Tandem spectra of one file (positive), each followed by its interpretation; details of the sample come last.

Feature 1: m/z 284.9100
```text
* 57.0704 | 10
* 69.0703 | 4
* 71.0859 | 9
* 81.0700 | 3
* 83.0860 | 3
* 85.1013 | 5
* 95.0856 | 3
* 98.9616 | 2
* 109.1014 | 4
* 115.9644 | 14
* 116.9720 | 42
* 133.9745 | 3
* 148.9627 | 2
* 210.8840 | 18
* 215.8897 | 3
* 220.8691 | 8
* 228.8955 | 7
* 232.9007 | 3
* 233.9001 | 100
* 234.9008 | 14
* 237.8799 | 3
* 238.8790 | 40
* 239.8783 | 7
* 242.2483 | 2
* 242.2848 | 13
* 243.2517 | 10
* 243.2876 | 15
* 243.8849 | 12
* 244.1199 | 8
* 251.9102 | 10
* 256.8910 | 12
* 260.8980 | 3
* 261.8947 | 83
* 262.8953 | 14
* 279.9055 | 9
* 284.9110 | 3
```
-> Likely inorganic or metal-containing ion. (p = 0.80). Retention 5.6 min.

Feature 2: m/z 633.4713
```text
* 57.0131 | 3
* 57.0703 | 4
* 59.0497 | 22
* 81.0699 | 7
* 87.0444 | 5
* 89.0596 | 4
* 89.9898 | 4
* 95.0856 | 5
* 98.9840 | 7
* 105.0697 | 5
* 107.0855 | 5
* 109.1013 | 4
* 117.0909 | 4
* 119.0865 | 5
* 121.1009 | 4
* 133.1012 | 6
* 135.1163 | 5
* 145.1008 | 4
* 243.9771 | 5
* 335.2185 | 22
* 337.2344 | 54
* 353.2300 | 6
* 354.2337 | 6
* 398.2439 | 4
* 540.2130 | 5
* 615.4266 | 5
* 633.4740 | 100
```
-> Tentative composition C36H66NaO7+. A better scan would help confirm this. (p = 0.88). Retention 5.6 min.
Peak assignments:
57.0703 = C4H9+
59.0497 = C3H7O+
81.0699 = C6H9+
87.0444 = C4H7O2+
95.0856 = C7H11+
105.0697 = C8H9+
107.0855 = C8H11+
109.1013 = C8H13+
117.0909 = C6H13O2+
119.0865 = C9H11+
121.1009 = C9H13+
133.1012 = C10H13+
135.1163 = C10H15+
145.1008 = C11H13+
335.2185 = C18H32NaO4+
337.2344 = C18H34NaO4+
633.4740 = C36H66NaO7+ precursor

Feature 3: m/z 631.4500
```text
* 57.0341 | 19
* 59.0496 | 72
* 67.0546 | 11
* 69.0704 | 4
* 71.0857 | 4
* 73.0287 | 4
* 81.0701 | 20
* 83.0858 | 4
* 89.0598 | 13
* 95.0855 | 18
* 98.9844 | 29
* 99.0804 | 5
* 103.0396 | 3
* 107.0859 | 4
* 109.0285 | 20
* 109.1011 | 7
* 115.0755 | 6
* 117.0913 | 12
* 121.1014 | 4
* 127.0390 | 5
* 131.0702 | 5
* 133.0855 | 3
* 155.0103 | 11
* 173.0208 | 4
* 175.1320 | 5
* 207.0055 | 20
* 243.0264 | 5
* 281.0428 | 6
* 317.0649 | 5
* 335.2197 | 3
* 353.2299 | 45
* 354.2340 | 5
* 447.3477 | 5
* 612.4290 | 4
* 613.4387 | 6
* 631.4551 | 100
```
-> Ion C36H64NaO7+, likely [M+Na]+ of C36H64O7; structure open. A better scan would help confirm this. (p = 0.70). Retention 5.6 min.
Peak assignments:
57.0341 = C3H5O+
59.0496 = C3H7O+
67.0546 = C5H7+
69.0704 = C5H9+
71.0857 = C5H11+
73.0287 = C3H5O2+
81.0701 = C6H9+
83.0858 = C6H11+
95.0855 = C7H11+
99.0804 = C6H11O+
103.0396 = C4H7O3+
107.0859 = C8H11+
109.0285 = C6H5O2+
109.1011 = C8H13+
115.0755 = C6H11O2+
117.0913 = C6H13O2+
121.1014 = C9H13+
127.0390 = C6H7O3+
131.0702 = C6H11O3+
173.0208 = C8H6NaO3+
175.1320 = C9H19O3+
631.4551 = C36H64NaO7+ precursor

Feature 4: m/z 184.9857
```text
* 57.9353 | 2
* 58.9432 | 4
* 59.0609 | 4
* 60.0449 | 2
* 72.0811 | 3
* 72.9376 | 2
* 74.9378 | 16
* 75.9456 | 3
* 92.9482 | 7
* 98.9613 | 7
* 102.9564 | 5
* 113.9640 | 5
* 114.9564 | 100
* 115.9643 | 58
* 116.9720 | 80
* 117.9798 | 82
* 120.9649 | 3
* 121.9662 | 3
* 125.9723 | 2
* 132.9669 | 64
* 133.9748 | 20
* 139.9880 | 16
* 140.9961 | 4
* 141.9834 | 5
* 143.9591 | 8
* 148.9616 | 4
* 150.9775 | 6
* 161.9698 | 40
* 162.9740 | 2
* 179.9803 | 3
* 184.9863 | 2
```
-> Likely inorganic or metal-containing ion. (p = 0.80). Retention 5.6 min.

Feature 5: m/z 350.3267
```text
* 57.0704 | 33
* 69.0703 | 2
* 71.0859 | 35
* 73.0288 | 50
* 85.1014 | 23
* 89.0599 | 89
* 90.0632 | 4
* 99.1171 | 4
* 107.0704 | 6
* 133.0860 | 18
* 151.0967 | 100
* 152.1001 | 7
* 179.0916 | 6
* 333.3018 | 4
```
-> [M+NH4]+ of C19H40O4; a weak lead is 2-[2-(2-tridecoxyethoxy)ethoxy]ethanol, CCCCCCCCCCCCCOCCOCCOCCO or something close to it. Class: Organooxygen compounds. (p = 0.64). Retention 5.6 min.
Peak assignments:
57.0704 = C4H9+
71.0859 = C5H11+
73.0288 = C3H5O2+
85.1014 = C6H13+
107.0704 = C4H11O3+
151.0967 = C6H15O4+
333.3018 = C19H41O4+ loss of NH3
Chance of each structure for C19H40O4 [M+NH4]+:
2-[2-(2-tridecoxyethoxy)ethoxy]ethanol, CCCCCCCCCCCCCOCCOCCOCCO: 64%
2-[2-[2-(11-methyldodecoxy)ethoxy]ethoxy]ethanol, CC(C)CCCCCCCCCCOCCOCCOCCO: 3%
not listed: 33%

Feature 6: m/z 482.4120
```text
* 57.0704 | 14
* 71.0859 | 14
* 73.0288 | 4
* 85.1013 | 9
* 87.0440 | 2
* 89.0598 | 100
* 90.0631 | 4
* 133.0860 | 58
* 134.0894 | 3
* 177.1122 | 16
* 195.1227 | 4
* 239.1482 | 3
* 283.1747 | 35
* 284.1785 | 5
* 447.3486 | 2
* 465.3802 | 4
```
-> By mass alone: 89.0598 C4H9O2+, 85.1013 C6H13+, 71.0859 C5H11+, 57.0704 C4H9+. Often a marker: 89.0598 (polyethylene glycol unit); isomers are possible. Retention 5.6 min.

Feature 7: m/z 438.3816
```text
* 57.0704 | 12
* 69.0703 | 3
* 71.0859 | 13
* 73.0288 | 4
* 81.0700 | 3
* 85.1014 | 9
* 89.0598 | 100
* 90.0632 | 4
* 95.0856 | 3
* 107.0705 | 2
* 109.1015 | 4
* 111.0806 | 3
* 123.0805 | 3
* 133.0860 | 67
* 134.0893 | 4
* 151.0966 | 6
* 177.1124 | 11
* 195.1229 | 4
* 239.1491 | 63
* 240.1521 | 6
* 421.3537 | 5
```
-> Ion C23H52NO6+, likely [M+NH4]+ of C23H48O6; structure open. Class: Organooxygen compounds. (p = 0.89). Retention 5.6 min.
Peak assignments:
57.0704 = C4H9+
71.0859 = C5H11+
73.0288 = C3H5O2+
85.1014 = C6H13+
151.0966 = C6H15O4+
195.1229 = C8H19O5+
239.1491 = C10H23O6+
421.3537 = C23H49O6+ loss of NH3
Chance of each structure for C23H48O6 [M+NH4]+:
2-[2-[2-[2-(2-tridecoxyethoxy)ethoxy]ethoxy]ethoxy]ethanol, CCCCCCCCCCCCCOCCOCCOCCOCCOCCO: 13%
CCCCCCCCCCCC(C)OCCOCCOCCOCCOCCO (in silico): 8%
CCCCCCCC(CCCCC)OCCOCCOCCOCCOCCO: 3%
not listed: 76%

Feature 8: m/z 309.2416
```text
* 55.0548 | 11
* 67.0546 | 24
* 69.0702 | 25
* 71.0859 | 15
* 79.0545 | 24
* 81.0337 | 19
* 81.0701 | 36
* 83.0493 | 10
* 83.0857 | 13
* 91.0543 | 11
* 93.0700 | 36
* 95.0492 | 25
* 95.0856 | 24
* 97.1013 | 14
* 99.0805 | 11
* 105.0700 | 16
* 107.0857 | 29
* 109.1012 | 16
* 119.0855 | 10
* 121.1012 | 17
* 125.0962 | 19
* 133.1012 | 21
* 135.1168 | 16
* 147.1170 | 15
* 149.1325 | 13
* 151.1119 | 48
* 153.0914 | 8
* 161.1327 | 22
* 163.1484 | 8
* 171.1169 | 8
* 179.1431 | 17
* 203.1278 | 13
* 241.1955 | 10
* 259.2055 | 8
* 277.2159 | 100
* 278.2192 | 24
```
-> Likely the lipid FA 18:3;O methyl ester (C19H32O3, [M+H]+). (p = 0.75). Retention 5.6 min.
Peak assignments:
55.0548 = C4H7+
67.0546 = C5H7+
69.0702 = C5H9+
71.0859 = C5H11+
79.0545 = C6H7+
81.0337 = C5H5O+
81.0701 = C6H9+
83.0493 = C5H7O+
83.0857 = C6H11+
91.0543 = C7H7+
93.0700 = C7H9+
95.0492 = C6H7O+
95.0856 = C7H11+
97.1013 = C7H13+
99.0805 = C6H11O+
105.0700 = C8H9+
107.0857 = C8H11+
109.1012 = C8H13+
119.0855 = C9H11+
121.1012 = C9H13+
125.0962 = C8H13O+
133.1012 = C10H13+
135.1168 = C10H15+
147.1170 = C11H15+
149.1325 = C11H17+
151.1119 = C10H15O+
153.0914 = C9H13O2+
161.1327 = C12H17+
163.1484 = C12H19+
179.1431 = C12H19O+
241.1955 = C18H25+ loss of CH8O3
259.2055 = C18H27O+ loss of CH6O2
277.2159 = C18H29O2+ loss of CH4O

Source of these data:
Organism: Mus musculus
MS platform: Q Exactive
Preparation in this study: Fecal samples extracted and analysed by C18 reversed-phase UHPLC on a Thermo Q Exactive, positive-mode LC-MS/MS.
Medium: regular chow diet
Treatment: sleep disruption
Material: feces
Method: C18 RP UHPLC, Q Exactive, positive mode
Latitude and longitude as deposited: 42.06 N, 87.67 W
Strain: C57BL/6N
Time: day 4 of sleep disruption
Dataset: ONR MouseStudy
Keywords: Sleep Disruption
Accession: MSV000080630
